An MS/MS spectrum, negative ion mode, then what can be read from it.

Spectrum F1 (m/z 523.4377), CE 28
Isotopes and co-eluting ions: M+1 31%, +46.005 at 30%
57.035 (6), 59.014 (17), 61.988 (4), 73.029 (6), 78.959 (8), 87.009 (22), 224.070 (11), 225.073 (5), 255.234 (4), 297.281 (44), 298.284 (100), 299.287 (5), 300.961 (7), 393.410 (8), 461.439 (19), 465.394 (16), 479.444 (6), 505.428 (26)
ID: Best ion formula, uncertain: C32H59O5-. Retention time: 401 s.

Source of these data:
Source: Mus musculus
Mass spectrometer: Thermo Q Exactive HF hybrid Orbitrap
Sample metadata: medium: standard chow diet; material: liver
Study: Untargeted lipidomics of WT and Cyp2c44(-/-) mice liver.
